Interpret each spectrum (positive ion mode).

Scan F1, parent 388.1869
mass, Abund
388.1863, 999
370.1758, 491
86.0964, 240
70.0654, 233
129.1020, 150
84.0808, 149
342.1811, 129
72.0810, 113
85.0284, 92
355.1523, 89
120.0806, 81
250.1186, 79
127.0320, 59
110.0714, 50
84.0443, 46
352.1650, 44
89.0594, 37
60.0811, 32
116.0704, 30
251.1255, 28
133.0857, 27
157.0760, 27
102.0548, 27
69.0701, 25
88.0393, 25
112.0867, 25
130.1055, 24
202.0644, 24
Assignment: Mass differences fit H2O to 370.1758, CH2O2 to 342.1811. Candidate ion formulas, none certain: C20H26N3O5+ 0.72. Top candidate: [M+H]+ of C20H25N3O5. Assuming C20H26N3O5+: fragment formulas: 370.1758 C20H24N3O4+, 352.1650 C20H22N3O3+, 342.1811 C19H24N3O3+, 250.1186 C12H16N3O3+, 202.0644 C15H8N+, 157.0760 C10H9N2+, 129.1020 C6H13N2O+, 120.0806 C8H10N+, 116.0704 C5H10NO2+, 112.0867 C5H10N3+, 110.0714 C5H8N3+, 102.0548 C4H8NO2+, 88.0393 C3H6NO2+, 86.0964 C5H12N+, 85.0284 C4H5O2+, 84.0808 C5H10N+, 84.0443 C4H6NO+, 72.0810 C4H10N+, 70.0654 C4H8N+, 69.0701 C5H9+, 60.0811 C3H10N+. RT 150 s.

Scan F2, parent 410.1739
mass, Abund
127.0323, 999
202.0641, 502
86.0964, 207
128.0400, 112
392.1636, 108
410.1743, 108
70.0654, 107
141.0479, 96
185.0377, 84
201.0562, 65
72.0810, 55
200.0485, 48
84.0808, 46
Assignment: Mass differences fit H2O to 392.1636. Candidate ion formulas, none certain: C19H28N3O5S+ 0.80. Top candidate: [M+H]+ of C19H27N3O5S. Assuming C19H28N3O5S+: peaks explained: 392.1636 C19H26N3O4S+, 141.0479 C6H9N2S+, 127.0323 C5H7N2S+, 86.0964 C5H12N+, 84.0808 C5H10N+, 72.0810 C4H10N+, 70.0654 C4H8N+. RT 151 s.

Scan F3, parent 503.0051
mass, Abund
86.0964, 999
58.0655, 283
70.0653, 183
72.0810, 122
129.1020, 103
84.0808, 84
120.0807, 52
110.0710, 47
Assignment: Candidate ion formulas, none certain: C17H15N2O12S2+ 0.73. Assuming C17H15N2O12S2+: main product ions: 120.0807 C8H10N+, 70.0653 C4H8N+, 58.0655 C3H8N+. RT 153 s.

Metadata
Source given for the study: environmental samples
Acquired on: Q Exactive
Study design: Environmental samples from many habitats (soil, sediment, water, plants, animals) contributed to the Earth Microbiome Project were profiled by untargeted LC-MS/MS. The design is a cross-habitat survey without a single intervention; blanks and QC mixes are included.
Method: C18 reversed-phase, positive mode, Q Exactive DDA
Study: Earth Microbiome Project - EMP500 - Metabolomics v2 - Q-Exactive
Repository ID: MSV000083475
